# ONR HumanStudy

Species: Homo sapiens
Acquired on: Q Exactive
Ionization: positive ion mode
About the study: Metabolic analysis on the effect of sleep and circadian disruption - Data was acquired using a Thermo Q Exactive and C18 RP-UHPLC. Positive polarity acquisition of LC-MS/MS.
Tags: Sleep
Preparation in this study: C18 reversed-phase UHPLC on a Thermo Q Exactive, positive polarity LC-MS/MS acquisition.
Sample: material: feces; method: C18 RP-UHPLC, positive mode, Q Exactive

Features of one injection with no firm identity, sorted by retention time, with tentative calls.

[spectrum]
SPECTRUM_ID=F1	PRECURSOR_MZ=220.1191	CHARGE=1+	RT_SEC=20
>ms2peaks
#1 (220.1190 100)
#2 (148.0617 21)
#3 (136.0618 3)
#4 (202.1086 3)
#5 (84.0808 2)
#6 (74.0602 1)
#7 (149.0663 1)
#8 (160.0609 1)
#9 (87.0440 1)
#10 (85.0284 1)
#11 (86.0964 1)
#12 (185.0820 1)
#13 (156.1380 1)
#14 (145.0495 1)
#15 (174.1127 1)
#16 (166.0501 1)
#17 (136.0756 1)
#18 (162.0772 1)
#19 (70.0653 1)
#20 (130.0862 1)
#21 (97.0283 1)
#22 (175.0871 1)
Likely Zeatin, CC(=CCNc1nc[nH]c2ncnc1-2)CO (C10H13N5O, [M+H]+). Likely class: Imidazopyrimidines.
Candidates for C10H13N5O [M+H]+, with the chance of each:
  Zeatin, CC(=CCNc1nc[nH]c2ncnc1-2)CO, p=0.88
  not listed, p=0.12
Peak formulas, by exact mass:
  220.1190 = C10H14N5O+ precursor
  202.1086 = C10H12N5+ (loss of H2O)
  185.0820 = C10H9N4+ (loss of H2O + NH3)
  160.0609 = C7H6N5+ (loss of C3H8O)
  148.0617 = C6H6N5+ (*CNc1nc[nH]c2ncnc1-2)
  136.0618 = C5H6N5+ protonated adenine
  84.0808 = C5H10N+ (loss of C5H4N4O)
  74.0602 = C3H8NO+ (loss of C7H6N4)

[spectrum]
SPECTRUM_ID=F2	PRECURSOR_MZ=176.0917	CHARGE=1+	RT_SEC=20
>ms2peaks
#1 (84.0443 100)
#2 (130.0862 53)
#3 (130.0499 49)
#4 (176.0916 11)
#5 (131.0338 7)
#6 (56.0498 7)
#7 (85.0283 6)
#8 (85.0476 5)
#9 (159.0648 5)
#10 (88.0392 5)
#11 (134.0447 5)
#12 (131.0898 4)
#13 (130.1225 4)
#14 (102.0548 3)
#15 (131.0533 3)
Likely Poly(gamma-ethyl L-glutamate), CCOC(=O)CCC(N)C(=O)O (C7H13NO4, [M+H]+). Likely class: Carboxylic acids and derivatives.
Candidates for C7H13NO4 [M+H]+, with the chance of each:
  Poly(gamma-ethyl L-glutamate), CCOC(=O)CCC(N)C(=O)O, p=0.76
  not listed, p=0.24
Peak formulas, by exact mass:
  176.0916 = C7H14NO4+ precursor
  159.0648 = C7H11O4+ (loss of NH3)
  134.0447 = C4H8NO4+ (loss of C3H6)
  131.0338 = C5H7O4+ (loss of C2H7N)
  130.0862 = C6H12NO2+ (loss of CH2O2)
  130.0499 = C5H8NO3+ (loss of C2H6O)
  88.0392 = C3H6NO2+ (loss of C4H8O2)
  85.0283 = C4H5O2+ (loss of C3H9NO2)
  84.0443 = C4H6NO+ (loss of C3H8O3)
  56.0498 = C3H6N+ (loss of C4H8O4)

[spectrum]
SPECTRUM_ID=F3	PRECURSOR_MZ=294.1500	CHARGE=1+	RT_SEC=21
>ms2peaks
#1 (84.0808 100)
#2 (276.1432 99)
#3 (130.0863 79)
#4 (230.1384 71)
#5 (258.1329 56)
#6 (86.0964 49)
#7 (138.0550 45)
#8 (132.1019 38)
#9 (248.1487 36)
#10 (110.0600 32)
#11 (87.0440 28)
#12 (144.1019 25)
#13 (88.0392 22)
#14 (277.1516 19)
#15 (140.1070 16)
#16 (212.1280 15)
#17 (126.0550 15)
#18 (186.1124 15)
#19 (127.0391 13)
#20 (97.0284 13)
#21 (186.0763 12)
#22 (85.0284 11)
By mass alone: 88.0392 C3H6NO2+, 87.0440 C4H7O2+, 86.0964 C5H12N+, 85.0284 C4H5O2+, 84.0808 C5H10N+.

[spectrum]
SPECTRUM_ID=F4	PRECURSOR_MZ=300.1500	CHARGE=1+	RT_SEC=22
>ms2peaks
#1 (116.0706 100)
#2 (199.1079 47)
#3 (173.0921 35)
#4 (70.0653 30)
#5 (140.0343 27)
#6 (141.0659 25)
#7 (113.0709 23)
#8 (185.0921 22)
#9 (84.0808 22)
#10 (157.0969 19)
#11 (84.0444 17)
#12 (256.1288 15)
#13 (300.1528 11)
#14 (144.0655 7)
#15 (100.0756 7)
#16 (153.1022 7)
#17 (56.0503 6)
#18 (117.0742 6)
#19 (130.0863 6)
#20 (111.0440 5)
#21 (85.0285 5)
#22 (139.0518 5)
By mass alone: 113.0709 C5H9N2O+, 84.0808 C5H10N+, 84.0444 C4H6NO+, 70.0653 C4H8N+, 56.0503 C3H6N+.

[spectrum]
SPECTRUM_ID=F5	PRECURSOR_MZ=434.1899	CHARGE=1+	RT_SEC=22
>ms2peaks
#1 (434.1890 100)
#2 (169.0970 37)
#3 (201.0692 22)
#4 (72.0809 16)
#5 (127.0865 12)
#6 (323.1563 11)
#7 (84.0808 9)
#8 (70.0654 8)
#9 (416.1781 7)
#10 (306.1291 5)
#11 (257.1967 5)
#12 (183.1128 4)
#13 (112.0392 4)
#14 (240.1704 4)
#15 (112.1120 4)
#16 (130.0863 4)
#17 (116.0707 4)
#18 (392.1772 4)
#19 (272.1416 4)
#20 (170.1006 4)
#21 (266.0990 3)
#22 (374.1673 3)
C17H32N5O4S2+; most likely C17H31N5O4S2 as [M+H]+. No structure assigned. Likely class: Carboxylic acids and derivatives.
Peak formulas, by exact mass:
  434.1890 = C17H32N5O4S2+ precursor
  416.1781 = C17H30N5O3S2+ (loss of H2O)
  392.1772 = C15H30N5O3S2+ (loss of C2H2O)
  374.1673 = C15H28N5O2S2+ (loss of C2H4O2)
  323.1563 = C12H27N4O2S2+ (loss of C5H5NO2)
  272.1416 = C12H22N3O2S+ (loss of C5H10N2O2S)
  266.0990 = C9H20N3O2S2+ (loss of C8H12N2O2)
  257.1967 = C12H25N4O2+ (loss of C5H7NO2S2)
  240.1704 = C12H22N3O2+ (loss of C5H10N2O2S2)
  183.1128 = C9H15N2O2+
  169.0970 = C8H13N2O2+
  130.0863 = C6H12NO2+
  127.0865 = C6H11N2O+
  116.0707 = C5H10NO2+
  112.1120 = C7H14N+
  112.0392 = C5H6NO2+
  84.0808 = C5H10N+
  72.0809 = C4H10N+
  70.0654 = C4H8N+

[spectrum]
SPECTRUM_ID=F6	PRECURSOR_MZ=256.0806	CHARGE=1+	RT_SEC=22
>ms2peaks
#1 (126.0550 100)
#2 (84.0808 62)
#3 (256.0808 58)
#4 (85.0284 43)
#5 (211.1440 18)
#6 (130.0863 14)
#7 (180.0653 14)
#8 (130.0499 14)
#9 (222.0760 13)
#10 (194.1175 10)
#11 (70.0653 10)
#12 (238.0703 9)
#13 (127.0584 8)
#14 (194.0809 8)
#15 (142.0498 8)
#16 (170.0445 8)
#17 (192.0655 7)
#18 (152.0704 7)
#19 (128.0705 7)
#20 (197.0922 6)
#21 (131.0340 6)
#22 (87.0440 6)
Tentatively Diroximel, COC(=O)C=CC(=O)OCCN1C(=O)CCC1=O (C11H13NO6, [M+H]+). Likely class: Fatty Acyls.
Candidates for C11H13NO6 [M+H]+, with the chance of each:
  Diroximel, COC(=O)C=CC(=O)OCCN1C(=O)CCC1=O, p=0.58
  2-(3-hydroxy-2-methyl-4-oxo-1-pyridinyl)pentanedioic acid, Cc1c(O)c(=O)ccn1C(CCC(=O)O)C(=O)O, p=0.09
  COC(=O)C=CC(=O)OCCN1C(=O)C=CC1O, p=0.06
  not listed, p=0.27
Peak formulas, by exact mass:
  256.0808 = C11H14NO6+ precursor
  238.0703 = C11H12NO5+ (loss of H2O)
  194.0809 = C10H12NO3+ (loss of CH2O3)
  192.0655 = C10H10NO3+ (loss of CH2O2 + H2O)
  180.0653 = C9H10NO3+ (loss of C2H4O3)
  170.0445 = C7H8NO4+ (loss of C4H6O2)
  152.0704 = C8H10NO2+ (loss of C3H4O4)
  142.0498 = C6H8NO3+ (loss of C5H6O3)
  131.0340 = C5H7O4+ (loss of C6H7NO2)
  130.0499 = C5H8NO3+ (loss of C6H6O3)
  128.0705 = C6H10NO2+ (loss of C5H4O4)
  126.0550 = C6H8NO2+ (loss of C5H6O4)
  87.0440 = C4H7O2+ (loss of C7H7NO4)
  85.0284 = C4H5O2+ (loss of C7H9NO4)
  84.0808 = C5H10N+ (loss of C6H4O6)
  70.0653 = C4H8N+ (loss of C7H6O6)

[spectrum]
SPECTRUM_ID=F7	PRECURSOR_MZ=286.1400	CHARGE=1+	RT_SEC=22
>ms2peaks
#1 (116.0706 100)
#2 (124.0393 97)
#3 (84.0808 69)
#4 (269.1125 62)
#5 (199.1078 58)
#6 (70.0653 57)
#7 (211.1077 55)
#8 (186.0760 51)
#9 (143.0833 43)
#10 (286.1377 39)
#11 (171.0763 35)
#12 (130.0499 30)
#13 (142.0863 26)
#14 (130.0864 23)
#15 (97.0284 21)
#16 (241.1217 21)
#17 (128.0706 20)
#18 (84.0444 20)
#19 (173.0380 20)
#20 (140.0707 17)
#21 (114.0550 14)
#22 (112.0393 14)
C12H20N3O5+; most likely C12H19N3O5 as [M+H]+. No structure assigned.
Peak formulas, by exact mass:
  286.1377 = C12H20N3O5+ precursor
  269.1125 = C12H17N2O5+ (loss of NH3)
  211.1077 = C10H15N2O3+ (loss of C2H5NO2)
  199.1078 = C9H15N2O3+ (loss of C3H5NO2)
  186.0760 = C8H12NO4+ (loss of C4H8N2O)
  171.0763 = C7H11N2O3+ (loss of C5H9NO2)
  142.0863 = C7H12NO2+ (loss of C5H8N2O3)
  140.0707 = C7H10NO2+ (loss of C5H10N2O3)
  130.0864 = C6H12NO2+ (loss of C6H8N2O3)
  130.0499 = C5H8NO3+ (loss of C7H12N2O2)
  128.0706 = C6H10NO2+ (loss of C6H10N2O3)
  124.0393 = C6H6NO2+ (loss of C6H14N2O3)
  116.0706 = C5H10NO2+ (loss of C7H10N2O3)
  114.0550 = C5H8NO2+ (loss of C7H12N2O3)
  112.0393 = C5H6NO2+ (loss of C7H14N2O3)
  97.0284 = C5H5O2+ (loss of C7H15N3O3)
  84.0808 = C5H10N+
  84.0444 = C4H6NO+
  70.0653 = C4H8N+

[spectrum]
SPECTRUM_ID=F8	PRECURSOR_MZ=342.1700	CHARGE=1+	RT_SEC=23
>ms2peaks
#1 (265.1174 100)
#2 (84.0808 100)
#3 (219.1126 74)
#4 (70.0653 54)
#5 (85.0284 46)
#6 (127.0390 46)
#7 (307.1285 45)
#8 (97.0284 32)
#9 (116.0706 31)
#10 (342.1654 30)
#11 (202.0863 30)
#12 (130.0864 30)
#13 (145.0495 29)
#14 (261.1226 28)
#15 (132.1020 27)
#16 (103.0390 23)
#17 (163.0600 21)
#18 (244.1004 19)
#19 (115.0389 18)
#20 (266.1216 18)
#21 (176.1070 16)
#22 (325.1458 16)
By mass alone: 116.0706 C5H10NO2+, 115.0389 C5H7O3+, 103.0390 C4H7O3+, 85.0284 C4H5O2+, 84.0808 C5H10N+, 70.0653 C4H8N+.

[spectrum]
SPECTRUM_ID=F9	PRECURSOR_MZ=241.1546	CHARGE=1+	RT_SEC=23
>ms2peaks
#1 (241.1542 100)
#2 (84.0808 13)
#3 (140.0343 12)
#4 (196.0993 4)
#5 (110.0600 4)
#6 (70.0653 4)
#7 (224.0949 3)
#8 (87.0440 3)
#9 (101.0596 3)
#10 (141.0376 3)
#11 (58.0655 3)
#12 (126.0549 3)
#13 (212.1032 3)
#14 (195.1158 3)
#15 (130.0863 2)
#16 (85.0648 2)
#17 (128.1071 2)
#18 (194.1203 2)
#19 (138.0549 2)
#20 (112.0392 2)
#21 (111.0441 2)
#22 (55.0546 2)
Best ion formula, uncertain: C12H21N2O3+.
Peak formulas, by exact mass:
  241.1542 = C12H21N2O3+ precursor
  140.0343 = C6H6NO3+ (loss of C6H15N)
  138.0549 = C7H8NO2+ (loss of C5H13NO)
  130.0863 = C6H12NO2+ (loss of C6H9NO)
  128.1071 = C7H14NO+ (loss of C5H7NO2)
  126.0549 = C6H8NO2+ (loss of C6H13NO)
  112.0392 = C5H6NO2+ (loss of C7H15NO)
  111.0441 = C6H7O2+ (loss of C6H14N2O)
  110.0600 = C6H8NO+ (loss of C6H13NO2)
  101.0596 = C5H9O2+ (loss of C7H12N2O)
  87.0440 = C4H7O2+ (loss of C8H14N2O)
  85.0648 = C5H9O+ (loss of C7H12N2O2)
  84.0808 = C5H10N+ (loss of C7H11NO3)
  70.0653 = C4H8N+ (loss of C8H13NO3)
  58.0655 = C3H8N+ (loss of C9H13NO3)
  55.0546 = C4H7+ (loss of C8H14N2O3)

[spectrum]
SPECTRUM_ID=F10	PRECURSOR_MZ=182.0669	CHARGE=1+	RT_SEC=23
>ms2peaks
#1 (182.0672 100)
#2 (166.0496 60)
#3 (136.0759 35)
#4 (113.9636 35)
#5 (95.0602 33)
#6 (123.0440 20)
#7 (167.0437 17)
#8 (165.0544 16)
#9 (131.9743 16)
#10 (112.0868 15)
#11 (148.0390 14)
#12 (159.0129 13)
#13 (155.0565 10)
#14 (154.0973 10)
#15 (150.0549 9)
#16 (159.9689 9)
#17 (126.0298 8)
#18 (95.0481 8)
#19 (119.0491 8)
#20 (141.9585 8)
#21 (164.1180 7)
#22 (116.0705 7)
Best ion formula, uncertain: C6H8N5O2+. A better scan would help confirm this.

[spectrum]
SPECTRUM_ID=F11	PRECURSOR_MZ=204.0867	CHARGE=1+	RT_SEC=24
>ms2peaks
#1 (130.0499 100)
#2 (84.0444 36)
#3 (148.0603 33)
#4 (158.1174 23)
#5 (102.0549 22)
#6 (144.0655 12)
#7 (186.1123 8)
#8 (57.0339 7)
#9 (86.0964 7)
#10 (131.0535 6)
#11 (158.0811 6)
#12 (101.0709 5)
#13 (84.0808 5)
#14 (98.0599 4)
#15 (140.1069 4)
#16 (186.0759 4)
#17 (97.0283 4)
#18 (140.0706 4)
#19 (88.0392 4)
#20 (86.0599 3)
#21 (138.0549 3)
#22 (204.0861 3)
[M+H]+ of C8H13NO5; a weak lead is 2-(propanoylamino)pentanedioic acid, CCC(=O)NC(CCC(=O)O)C(=O)O or something close to it. Likely class: Carboxylic acids and derivatives.
Candidates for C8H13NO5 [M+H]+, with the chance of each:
  2-(propanoylamino)pentanedioic acid, CCC(=O)NC(CCC(=O)O)C(=O)O, p=0.42
  not listed, p=0.58
Peak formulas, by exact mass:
  204.0861 = C8H14NO5+ precursor
  186.0759 = C8H12NO4+ (loss of H2O)
  158.0811 = C7H12NO3+ (loss of CH2O2)
  148.0603 = C5H10NO4+ (loss of C3H4O)
  144.0655 = C6H10NO3+ (loss of C2H4O2)
  130.0499 = C5H8NO3+ (loss of C3H6O2)
  102.0549 = C4H8NO2+ (loss of C4H6O3)
  98.0599 = C5H8NO+ (loss of C3H6O4)
  86.0964 = C5H12N+ (loss of C3H2O5)
  84.0808 = C5H10N+ (loss of C3H4O5)
  84.0444 = C4H6NO+ (loss of C4H8O4)
  57.0339 = C3H5O+ (loss of C5H9NO4)

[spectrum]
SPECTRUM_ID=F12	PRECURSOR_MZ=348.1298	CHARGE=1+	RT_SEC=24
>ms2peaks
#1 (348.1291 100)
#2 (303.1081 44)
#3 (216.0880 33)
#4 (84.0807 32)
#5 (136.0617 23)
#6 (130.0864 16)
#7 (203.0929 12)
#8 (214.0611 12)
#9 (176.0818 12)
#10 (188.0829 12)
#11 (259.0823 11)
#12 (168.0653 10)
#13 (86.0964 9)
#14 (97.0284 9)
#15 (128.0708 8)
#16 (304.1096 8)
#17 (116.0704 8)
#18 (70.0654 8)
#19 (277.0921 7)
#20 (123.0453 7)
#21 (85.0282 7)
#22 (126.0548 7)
[M+H]+ of C15H17N5O5; probably Kinetin Riboside, OCC1OC(n2cnc3c(NCc4ccco4)ncnc32)C(O)C1O or a near isomer.
Candidates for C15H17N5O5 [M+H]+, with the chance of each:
  Kinetin Riboside, OCC1OC(n2cnc3c(NCc4ccco4)ncnc32)C(O)C1O, p=0.36
  not listed, p=0.64
Peak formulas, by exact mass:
  348.1291 = C15H18N5O5+ precursor
  303.1081 = C14H15N4O4+ (loss of CH3NO)
  277.0921 = C12H13N4O4+ (loss of C3H5NO)
  259.0823 = C12H11N4O3+ (loss of C3H7NO2)
  216.0880 = C10H10N5O+ (loss of C5H8O4)
  214.0611 = C11H8N3O2+ (loss of C4H10N2O3)
  203.0929 = C10H11N4O+ (loss of C5H7NO4)
  176.0818 = C9H10N3O+ (loss of C6H8N2O4)
  168.0653 = C8H10NO3+ (loss of C7H8N4O2)
  136.0617 = C5H6N5+
  130.0864 = C6H12NO2+
  128.0708 = C6H10NO2+
  126.0548 = C6H8NO2+
  116.0704 = C5H10NO2+
  97.0284 = C5H5O2+
  86.0964 = C5H12N+
  85.0282 = C4H5O2+
  84.0807 = C5H10N+
  70.0654 = C4H8N+

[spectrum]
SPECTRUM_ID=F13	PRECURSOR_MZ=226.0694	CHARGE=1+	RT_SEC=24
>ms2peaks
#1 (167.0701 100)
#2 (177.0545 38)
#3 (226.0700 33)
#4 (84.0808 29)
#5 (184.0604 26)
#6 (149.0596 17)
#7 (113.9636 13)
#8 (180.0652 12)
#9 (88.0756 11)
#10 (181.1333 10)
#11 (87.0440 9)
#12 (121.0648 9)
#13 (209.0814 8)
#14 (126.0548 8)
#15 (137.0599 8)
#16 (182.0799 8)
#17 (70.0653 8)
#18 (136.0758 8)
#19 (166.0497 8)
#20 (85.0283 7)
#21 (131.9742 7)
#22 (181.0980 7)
The ion is C8H13NNaO5+. Another ion of the same compound would help confirm this. Much of the strong signal is not assigned to this ion.

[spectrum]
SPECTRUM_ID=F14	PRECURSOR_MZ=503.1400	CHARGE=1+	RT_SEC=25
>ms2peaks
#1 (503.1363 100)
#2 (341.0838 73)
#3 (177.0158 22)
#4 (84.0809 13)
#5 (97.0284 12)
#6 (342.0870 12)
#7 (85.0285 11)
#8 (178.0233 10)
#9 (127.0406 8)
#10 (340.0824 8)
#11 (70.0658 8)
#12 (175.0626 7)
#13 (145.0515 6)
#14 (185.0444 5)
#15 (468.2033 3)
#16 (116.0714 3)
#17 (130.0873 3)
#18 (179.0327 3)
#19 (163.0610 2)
By mass alone: 85.0285 C4H5O2+, 84.0809 C5H10N+, 70.0658 C4H8N+.

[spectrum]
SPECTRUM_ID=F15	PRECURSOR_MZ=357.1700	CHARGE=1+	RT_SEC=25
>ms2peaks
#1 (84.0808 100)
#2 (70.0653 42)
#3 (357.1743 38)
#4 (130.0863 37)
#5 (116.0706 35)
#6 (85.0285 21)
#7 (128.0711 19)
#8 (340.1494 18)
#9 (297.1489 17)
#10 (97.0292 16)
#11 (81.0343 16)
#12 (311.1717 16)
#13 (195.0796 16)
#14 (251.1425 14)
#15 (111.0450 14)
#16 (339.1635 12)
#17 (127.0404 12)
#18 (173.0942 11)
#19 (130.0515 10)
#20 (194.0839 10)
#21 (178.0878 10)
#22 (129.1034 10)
Neutral losses: C2H4O2 to 297.1489. By mass alone: 129.1034 C6H13N2O+, 128.0711 C6H10NO2+, 116.0706 C5H10NO2+, 111.0450 C6H7O2+, 97.0292 C5H5O2+, 85.0285 C4H5O2+, 84.0808 C5H10N+, 81.0343 C5H5O+, 70.0653 C4H8N+.

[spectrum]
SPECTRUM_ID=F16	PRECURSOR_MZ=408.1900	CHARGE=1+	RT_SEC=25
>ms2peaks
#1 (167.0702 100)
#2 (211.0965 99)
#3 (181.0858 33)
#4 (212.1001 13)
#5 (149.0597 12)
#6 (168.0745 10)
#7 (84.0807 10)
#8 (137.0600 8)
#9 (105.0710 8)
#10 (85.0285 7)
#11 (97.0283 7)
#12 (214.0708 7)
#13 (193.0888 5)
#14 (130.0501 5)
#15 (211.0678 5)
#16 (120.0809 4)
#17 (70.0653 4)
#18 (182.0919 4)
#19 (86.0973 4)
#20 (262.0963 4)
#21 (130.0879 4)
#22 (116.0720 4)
By mass alone: 130.0501 C5H8NO3+, 105.0710 C8H9+, 85.0285 C4H5O2+, 84.0807 C5H10N+.

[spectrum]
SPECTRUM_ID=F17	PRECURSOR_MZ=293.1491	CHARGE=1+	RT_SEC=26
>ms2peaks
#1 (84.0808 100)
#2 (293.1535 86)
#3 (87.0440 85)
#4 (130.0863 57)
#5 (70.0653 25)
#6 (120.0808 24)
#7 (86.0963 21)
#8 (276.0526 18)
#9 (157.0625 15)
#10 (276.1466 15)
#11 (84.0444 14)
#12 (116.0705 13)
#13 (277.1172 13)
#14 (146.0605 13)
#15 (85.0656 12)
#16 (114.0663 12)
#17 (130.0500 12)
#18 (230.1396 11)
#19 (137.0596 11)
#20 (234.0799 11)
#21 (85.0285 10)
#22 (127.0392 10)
Tentative formulas, best first: C15H21N2O4+ (87% of fragment height). If right, neutral C15H20N2O4, [M+H]+. Under C15H21N2O4+: peaks explained: 277.1172 C14H17N2O4+, 146.0605 C9H8NO+, 137.0596 C8H9O2+, 130.0863 C6H12NO2+, 130.0500 C5H8NO3+, 127.0392 C6H7O3+, 120.0808 C8H10N+, 116.0705 C5H10NO2+, 87.0440 C4H7O2+, 86.0963 C5H12N+, 85.0656 C5H9O+, 85.0285 C4H5O2+, 84.0808 C5H10N+, 84.0444 C4H6NO+, 70.0653 C4H8N+.

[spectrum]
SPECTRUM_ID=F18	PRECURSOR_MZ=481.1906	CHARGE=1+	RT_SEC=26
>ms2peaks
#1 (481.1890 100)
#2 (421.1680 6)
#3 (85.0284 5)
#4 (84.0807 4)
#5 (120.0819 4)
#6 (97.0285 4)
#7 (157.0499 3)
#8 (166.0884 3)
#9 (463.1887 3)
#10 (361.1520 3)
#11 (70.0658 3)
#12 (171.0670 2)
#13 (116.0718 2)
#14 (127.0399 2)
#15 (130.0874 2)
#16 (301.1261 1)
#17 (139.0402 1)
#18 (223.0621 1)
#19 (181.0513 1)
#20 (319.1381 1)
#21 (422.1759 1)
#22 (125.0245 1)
Neutral losses: C2H4O2 to 421.1680, C6H10O5 to 319.1381, C6H12O6 to 301.1261. By mass alone: 130.0874 C6H12NO2+, 125.0245 C6H5O3+, 120.0819 C8H10N+, 116.0718 C5H10NO2+, 85.0284 C4H5O2+, 84.0807 C5H10N+, 70.0658 C4H8N+.

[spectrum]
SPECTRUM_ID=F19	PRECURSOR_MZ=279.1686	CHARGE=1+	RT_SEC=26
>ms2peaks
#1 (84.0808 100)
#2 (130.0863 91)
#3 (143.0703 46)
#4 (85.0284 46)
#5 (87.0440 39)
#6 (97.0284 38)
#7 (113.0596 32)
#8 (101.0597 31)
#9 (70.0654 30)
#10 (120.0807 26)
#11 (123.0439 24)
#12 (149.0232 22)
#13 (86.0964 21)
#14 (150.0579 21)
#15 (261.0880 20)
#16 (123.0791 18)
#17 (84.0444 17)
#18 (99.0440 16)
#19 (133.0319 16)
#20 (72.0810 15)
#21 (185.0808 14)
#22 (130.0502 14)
Tentative formulas, best first: C15H23N2O3+ (84% of fragment height). By mass alone: 130.0502 C5H8NO3+, 120.0807 C8H10N+, 87.0440 C4H7O2+, 86.0964 C5H12N+, 85.0284 C4H5O2+, 84.0808 C5H10N+, 84.0444 C4H6NO+, 72.0810 C4H10N+, 70.0654 C4H8N+.

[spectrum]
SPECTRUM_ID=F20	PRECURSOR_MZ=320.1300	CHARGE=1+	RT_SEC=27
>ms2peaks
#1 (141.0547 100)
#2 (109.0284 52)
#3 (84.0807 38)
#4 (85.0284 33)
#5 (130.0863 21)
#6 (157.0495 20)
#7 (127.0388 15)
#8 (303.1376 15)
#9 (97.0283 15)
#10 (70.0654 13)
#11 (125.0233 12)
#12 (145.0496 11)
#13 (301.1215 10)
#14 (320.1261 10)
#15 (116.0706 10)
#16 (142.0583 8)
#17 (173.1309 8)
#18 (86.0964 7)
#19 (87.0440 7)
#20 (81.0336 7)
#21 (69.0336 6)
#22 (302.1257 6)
Best ion formula, uncertain: C11H23NNaO8+. Another ion of the same compound would help confirm this.
Peak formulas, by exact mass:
  157.0495 = C7H9O4+ (loss of C4H14NNaO4)
  145.0496 = C6H9O4+ (loss of C5H14NNaO4)
  141.0547 = C7H9O3+ (loss of C4H14NNaO5)
  130.0863 = C6H12NO2+ (loss of C5H11NaO6)
  127.0388 = C6H7O3+ (loss of C5H16NNaO5)
  125.0233 = C6H5O3+ (loss of C5H18NNaO5)
  116.0706 = C5H10NO2+
  109.0284 = C6H5O2+
  97.0283 = C5H5O2+
  87.0440 = C4H7O2+
  86.0964 = C5H12N+
  85.0284 = C4H5O2+
  84.0807 = C5H10N+
  81.0336 = C5H5O+
  70.0654 = C4H8N+
  69.0336 = C4H5O+

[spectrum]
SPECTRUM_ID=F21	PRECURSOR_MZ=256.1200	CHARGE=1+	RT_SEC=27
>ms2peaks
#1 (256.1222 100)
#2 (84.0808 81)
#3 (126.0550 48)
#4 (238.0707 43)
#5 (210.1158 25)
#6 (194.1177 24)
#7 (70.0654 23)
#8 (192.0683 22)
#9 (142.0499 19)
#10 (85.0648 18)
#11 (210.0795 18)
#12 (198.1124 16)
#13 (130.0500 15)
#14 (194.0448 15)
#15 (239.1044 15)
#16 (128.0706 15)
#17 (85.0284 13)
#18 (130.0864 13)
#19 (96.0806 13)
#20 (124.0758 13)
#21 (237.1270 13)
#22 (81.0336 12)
Neutral losses: CH2O2 to 210.1158, C2H6O to 210.0795. By mass alone: 130.0500 C5H8NO3+, 96.0806 C6H10N+, 84.0808 C5H10N+, 70.0654 C4H8N+.

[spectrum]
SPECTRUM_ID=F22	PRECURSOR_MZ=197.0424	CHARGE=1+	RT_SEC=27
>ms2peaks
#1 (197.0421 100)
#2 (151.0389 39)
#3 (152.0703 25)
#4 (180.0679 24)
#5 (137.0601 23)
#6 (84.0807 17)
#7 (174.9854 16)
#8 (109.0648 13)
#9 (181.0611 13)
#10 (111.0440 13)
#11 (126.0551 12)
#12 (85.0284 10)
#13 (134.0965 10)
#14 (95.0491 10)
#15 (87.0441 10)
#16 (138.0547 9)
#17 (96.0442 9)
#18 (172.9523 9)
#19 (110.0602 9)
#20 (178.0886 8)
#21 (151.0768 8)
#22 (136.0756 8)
By mass alone: 87.0441 C4H7O2+, 85.0284 C4H5O2+.
